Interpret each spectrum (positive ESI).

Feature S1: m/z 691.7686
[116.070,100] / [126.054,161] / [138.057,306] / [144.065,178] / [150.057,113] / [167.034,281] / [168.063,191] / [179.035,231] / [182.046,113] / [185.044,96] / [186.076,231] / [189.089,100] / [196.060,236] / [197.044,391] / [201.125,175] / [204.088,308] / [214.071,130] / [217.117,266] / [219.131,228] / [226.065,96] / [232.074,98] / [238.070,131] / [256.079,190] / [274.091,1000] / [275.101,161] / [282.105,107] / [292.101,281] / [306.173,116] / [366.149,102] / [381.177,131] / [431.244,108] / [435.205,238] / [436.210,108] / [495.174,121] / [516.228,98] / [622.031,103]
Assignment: By mass alone: 144.065 C6H10NO3+, 116.070 C5H10NO2+. No formula scored well. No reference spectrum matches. It comes off at 0.9 min.

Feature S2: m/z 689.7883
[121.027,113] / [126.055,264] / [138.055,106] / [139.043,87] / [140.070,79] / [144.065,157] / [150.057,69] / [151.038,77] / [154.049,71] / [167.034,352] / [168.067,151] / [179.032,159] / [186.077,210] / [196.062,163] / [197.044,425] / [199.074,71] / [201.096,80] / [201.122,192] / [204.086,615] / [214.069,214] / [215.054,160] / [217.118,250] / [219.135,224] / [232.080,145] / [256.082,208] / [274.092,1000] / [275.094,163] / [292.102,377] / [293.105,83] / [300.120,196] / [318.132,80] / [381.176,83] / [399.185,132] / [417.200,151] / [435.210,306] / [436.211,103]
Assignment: By mass alone: 144.065 C6H10NO3+, 138.055 C7H8NO2+. No formula scored well. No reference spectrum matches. It comes off at 1.0 min.

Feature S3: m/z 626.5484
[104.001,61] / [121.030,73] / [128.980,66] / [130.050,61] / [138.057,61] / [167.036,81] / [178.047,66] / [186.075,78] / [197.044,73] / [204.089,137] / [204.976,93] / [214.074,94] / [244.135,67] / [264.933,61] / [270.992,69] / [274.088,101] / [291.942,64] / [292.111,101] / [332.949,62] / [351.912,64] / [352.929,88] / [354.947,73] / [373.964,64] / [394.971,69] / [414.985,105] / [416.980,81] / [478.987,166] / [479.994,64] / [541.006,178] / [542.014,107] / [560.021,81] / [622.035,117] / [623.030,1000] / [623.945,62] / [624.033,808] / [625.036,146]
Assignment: By mass alone: 130.050 C5H8NO3+. No formula scored well. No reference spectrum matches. It comes off at 1.0 min.

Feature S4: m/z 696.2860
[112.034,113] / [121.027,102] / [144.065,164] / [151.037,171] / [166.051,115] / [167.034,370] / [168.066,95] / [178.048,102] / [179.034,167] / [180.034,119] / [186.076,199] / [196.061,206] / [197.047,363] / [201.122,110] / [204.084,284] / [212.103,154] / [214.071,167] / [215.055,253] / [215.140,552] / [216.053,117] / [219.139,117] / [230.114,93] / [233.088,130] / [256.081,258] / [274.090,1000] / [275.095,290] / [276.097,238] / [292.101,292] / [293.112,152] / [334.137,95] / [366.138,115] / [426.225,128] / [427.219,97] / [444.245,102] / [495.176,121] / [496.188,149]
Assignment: By mass alone: 144.065 C6H10NO3+. No formula scored well. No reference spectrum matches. It comes off at 1.0 min.

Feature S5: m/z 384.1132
[80.059,88] / [86.097,79] = C5H12N+ / [97.028,75] = C5H5O2+ / [100.132,77] / [110.071,83] = C5H8N3+ / [112.050,77] = C4H6N3O+ / [113.024,97] / [122.056,77] / [129.102,81] = C6H13N2O+ / [130.086,73] = C6H12NO2+ / [132.959,73] / [136.062,334] = C5H6N5+ protonated adenine / [147.054,149] = C8H7N2O+ / [148.961,77] / [162.078,237] = C9H10N2O+• / [178.050,132] = C9H8NO3+ / [179.048,79] / [183.118,75] / [185.098,97] / [187.120,90] / [188.055,112] = C7H10NO5+ / [190.061,97] = C9H8N3O2+ / [192.020,86] / [192.053,178] = C9H8N2O3+• / [197.096,75] / [206.047,171] / [206.061,237] / [232.081,75] / [234.033,81] / [234.060,187] = C8H12NO7+ / [241.034,77] / [252.071,1000] = C8H14NO8+ / [253.073,81] / [287.150,81] / [294.082,79] = C11H12N5O5+ (C3H6O3 lost) / [382.268,73]
Assignment: [M+H]+ of C14H17N5O8, probably S-N6-succinyladenosine, O=C(O)CC(Nc1ncnc2c1ncn2C1OC(CO)C(O)C1O)C(=O)O. Likely class: Purine nucleosides. It comes off at 1.1 min.
Chance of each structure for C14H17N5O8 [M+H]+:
S-N6-succinyladenosine, O=C(O)CC(Nc1ncnc2c1ncn2C1OC(CO)C(O)C1O)C(=O)O: 0.89
not listed: 0.11

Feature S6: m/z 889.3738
[126.055,190] = C6H8NO2+ / [136.075,57] = C8H10NO+ / [138.054,175] = C7H8NO2+ / [144.062,100] / [151.034,77] = C3H7N2O5+ / [154.002,63] / [167.010,59] / [169.078,61] / [186.076,388] = C8H12NO4+ / [196.052,59] / [197.043,61] = C9H9O5+ / [204.086,1000] = C8H14NO5+ / [205.088,100] / [215.145,91] / [233.096,57] = C17H13O+ / [233.148,410] = C10H21N2O4+ / [233.178,66] / [234.156,156] / [238.075,77] / [256.094,95] / [261.040,64] / [274.089,583] / [276.092,63] / [277.011,61] / [292.071,57] = C16H10N3O3+ / [292.102,188] = C11H18NO8+ / [314.088,57] = C13H16NO8+ / [366.141,64] / [388.049,57] / [430.025,63] = C15H12NO14+ / [436.230,109] / [492.075,66] = C9H22N3O20+ / [495.163,75] = C15H31N2O16+ / [550.522,68] / [598.275,70] / [657.225,136] = C26H41O19+
Assignment: Ion formula probably C35H61N4O22+. It comes off at 1.1 min.

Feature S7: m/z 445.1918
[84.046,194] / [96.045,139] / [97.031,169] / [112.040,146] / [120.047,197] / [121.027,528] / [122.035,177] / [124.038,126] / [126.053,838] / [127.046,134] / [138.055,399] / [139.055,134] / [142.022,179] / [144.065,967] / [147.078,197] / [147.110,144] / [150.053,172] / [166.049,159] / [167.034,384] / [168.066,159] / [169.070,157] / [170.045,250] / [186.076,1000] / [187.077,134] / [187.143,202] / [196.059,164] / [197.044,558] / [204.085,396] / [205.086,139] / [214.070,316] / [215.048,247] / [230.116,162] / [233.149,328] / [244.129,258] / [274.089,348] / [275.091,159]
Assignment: By mass alone: 168.066 C8H10NO3+, 144.065 C6H10NO3+, 139.055 C11H7+, 112.040 C5H6NO2+, 96.045 C5H6NO+. No formula scored well. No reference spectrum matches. It comes off at 1.3 min.

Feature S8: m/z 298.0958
[84.078,38] / [90.904,34] / [92.024,35] / [97.067,35] / [102.088,42] / [110.069,35] / [114.045,50] / [116.070,41] = C5H10NO2+ / [119.034,129] / [136.061,1000] = C5H6N5+ / [136.119,37] / [137.064,161] / [146.064,41] = C6H12NOS+ / [149.136,35] / [163.053,40] / [164.084,50] / [165.096,35] / [166.070,40] / [180.096,42] / [185.071,35] / [212.863,37] / [215.141,39] / [241.034,34]
Assignment: [M+H]+ of C11H15N5O3S; a weak lead is 5'-methylthioadenosine, CSCC1OC(n2cnc3c(N)ncnc32)C(O)C1O or something close to it. A better scan would help confirm this. It comes off at 1.3 min.
Chance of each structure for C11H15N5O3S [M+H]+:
5'-methylthioadenosine, CSCC1OC(n2cnc3c(N)ncnc32)C(O)C1O: 0.16
CSC1C(O)C(CO)OC1n1cnc2c(N)ncnc21: 0.04
not listed: 0.80

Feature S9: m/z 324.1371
[89.023,88] = C3H5O3+ / [97.028,82] = C5H5O2+ / [100.037,131] / [105.068,116] / [106.065,1000] = C7H8N+ (piece *C(N)c1ccccc1) / [107.069,194] / [114.035,250] / [116.069,140] / [120.082,129] / [128.052,631] = C6H10NS+ / [132.046,153] / [132.078,209] / [134.063,237] = C5H12NOS+ / [146.067,116] / [147.092,291] = C9H11N2+ / [148.076,116] = C9H10NO+ / [160.044,646] / [161.040,88] / [162.037,82] = C9H8NS+ / [163.113,153] / [173.055,200] / [174.026,88] / [174.059,213] / [175.087,196] = C10H11N2O+ / [181.132,93] / [182.066,86] / [189.071,276] / [213.124,95] = C10H17N2O3+ / [216.084,274] = C13H14NS+ / [227.114,170] / [236.074,95] = C12H14NO2S+ (C3H8N2O lost) / [250.091,119] / [261.104,101] = C14H17N2OS+ (CH5NO2 lost) / [262.087,144] / [279.116,181] = C14H19N2O2S+ (CH3NO lost) / [307.113,116]
Assignment: [M+H]+ of C15H21N3O3S, probably CC1(C)SC(CNC(=O)C(N)c2ccccc2)NC1C(=O)O. It comes off at 1.4 min.
Chance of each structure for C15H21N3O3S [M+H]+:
CC1(C)SC(CNC(=O)C(N)c2ccccc2)NC1C(=O)O: 0.75
not listed: 0.25

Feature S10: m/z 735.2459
[106.065,247] = C7H8N+ / [116.070,53] = C5H10NO2+ / [128.051,85] / [134.060,45] = C8H8NO+ / [147.092,65] = C9H11N2+ / [151.086,117] = C8H11N2O+ / [160.042,107] = C6H10NO2S+ / [174.057,221] = C7H12NO2S+ / [175.086,260] = C10H11N2O+ / [176.088,53] / [186.076,41] / [189.070,206] = C15H9+ / [191.085,172] / [192.056,47] / [197.043,41] / [201.063,53] / [204.084,61] = C12H14NS+ / [209.089,69] = C6H17N4S2+ / [216.083,50] / [261.108,73] / [274.089,152] / [278.131,50] = C14H20N3OS+ / [279.116,290] / [280.126,69] / [289.101,47] / [300.117,50] / [306.130,51] / [307.110,542] / [308.117,172] / [309.109,108] / [318.170,42] / [324.136,1000] / [325.139,157] / [326.139,70] / [333.089,46] / [368.127,207]
Assignment: Ion formula probably C32H43N6O10S2+. Likely class: Carboxylic acids and derivatives. It comes off at 1.4 min.
Chance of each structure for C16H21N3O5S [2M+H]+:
CC1(C)SC(C(NC(=O)C(N)c2ccccc2)C(=O)O)NC1C(=O)O: 0.30
not listed: 0.70

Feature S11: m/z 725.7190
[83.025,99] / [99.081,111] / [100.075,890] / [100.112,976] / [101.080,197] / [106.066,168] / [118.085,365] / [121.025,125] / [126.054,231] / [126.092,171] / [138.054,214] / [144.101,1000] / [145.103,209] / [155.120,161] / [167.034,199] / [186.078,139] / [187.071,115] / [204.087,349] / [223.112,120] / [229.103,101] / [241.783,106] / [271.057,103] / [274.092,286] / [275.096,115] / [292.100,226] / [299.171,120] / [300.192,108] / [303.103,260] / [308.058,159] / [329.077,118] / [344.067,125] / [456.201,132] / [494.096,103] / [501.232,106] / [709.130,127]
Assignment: By mass alone: 126.092 C7H12NO+, 100.112 C6H14N+, 99.081 C6H11O+, 83.025 C3H3N2O+. No formula scored well. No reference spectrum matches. It comes off at 1.6 min.

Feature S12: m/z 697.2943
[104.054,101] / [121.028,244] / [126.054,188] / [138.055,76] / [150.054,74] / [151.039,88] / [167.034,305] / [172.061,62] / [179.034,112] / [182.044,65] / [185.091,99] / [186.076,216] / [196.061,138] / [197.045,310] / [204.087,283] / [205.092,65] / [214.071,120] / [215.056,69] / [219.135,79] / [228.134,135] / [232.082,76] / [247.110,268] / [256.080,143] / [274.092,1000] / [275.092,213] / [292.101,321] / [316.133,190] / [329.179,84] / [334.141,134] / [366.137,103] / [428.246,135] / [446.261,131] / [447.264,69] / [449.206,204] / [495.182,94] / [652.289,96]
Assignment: By mass alone: 138.055 C7H8NO2+. No formula scored well. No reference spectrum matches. It comes off at 1.6 min.

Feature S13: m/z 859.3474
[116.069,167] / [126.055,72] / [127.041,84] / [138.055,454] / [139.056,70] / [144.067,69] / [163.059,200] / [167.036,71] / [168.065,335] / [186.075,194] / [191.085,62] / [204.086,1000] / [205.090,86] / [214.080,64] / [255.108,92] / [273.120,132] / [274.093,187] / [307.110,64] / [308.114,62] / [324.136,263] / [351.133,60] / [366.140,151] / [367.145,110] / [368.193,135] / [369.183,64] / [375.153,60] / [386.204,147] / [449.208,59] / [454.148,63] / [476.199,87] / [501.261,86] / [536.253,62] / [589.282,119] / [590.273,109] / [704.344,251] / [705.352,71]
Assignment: By mass alone: 138.055 C7H8NO2+, 126.055 C6H8NO2+. No formula scored well. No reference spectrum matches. It comes off at 1.7 min.

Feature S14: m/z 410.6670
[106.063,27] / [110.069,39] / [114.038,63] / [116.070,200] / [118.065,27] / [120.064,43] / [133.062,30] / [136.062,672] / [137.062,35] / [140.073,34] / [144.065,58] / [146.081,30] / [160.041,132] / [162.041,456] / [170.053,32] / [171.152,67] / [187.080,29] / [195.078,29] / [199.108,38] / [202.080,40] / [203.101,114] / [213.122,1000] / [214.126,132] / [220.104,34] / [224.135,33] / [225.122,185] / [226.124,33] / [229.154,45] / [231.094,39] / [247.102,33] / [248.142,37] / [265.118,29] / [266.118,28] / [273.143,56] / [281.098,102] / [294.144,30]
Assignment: By mass alone: 144.065 C6H10NO3+, 116.070 C5H10NO2+. No formula scored well. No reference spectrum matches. It comes off at 1.7 min.

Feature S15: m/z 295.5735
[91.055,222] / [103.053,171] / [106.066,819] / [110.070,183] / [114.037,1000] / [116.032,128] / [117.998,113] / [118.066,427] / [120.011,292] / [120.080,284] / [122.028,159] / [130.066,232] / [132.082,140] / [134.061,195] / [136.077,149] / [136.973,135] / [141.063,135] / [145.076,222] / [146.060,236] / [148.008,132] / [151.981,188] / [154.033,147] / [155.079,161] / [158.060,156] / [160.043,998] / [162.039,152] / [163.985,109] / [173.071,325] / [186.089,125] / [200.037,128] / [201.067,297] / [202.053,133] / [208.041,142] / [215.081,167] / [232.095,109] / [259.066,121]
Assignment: No formula scored well. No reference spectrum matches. It comes off at 1.7 min.

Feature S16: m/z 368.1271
[106.065,107] = C7H8N+ / [107.071,26] / [110.070,40] = C5H8N3+ / [114.037,32] / [118.065,29] / [120.081,33] / [128.053,72] = C6H10NS+ / [132.080,33] / [133.051,26] / [134.060,39] / [146.059,67] = C9H8NO+ / [147.093,45] / [148.075,123] = C9H10NO+ / [158.060,32] / [158.097,22] / [160.043,116] = C6H10NO2S+ / [160.074,61] / [161.084,49] / [162.035,23] / [162.128,26] / [163.087,71] = C9H11N2O+ / [164.071,25] / [173.076,23] / [173.098,25] / [174.058,59] = C7H12NO2S+ / [174.091,42] = C11H12NO+ / [175.096,71] = C8H15O4+ / [188.107,27] / [189.069,91] / [190.123,1000] = C12H16NO+ / [191.126,199] / [201.065,26] / [206.118,37] / [214.120,22] / [216.084,37] / [259.072,37]
Assignment: Ion formula probably C16H22N3O5S+. It comes off at 1.7 min.
Chance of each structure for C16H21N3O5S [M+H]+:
CC1(C)SC(C(NC(=O)C(N)c2ccccc2)C(=O)O)NC1C(=O)O: 0.39
CC1(C)SC(C(NC(=O)C(N)c2ccccc2)C2OO2)NC1C(=O)O: 0.03
CC(C)(S)C(N=CC(NC(=O)C(N)c1ccccc1)C(=O)O)C(=O)O (in silico): 0.03
not listed: 0.55

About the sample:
Sample origin: Mus musculus
Instrument: impact
Run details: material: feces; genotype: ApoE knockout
Title: ApoE-Knockout Mice Hypoxia Antibiotics
Tags: Fecal, Mouse, Hypoxia
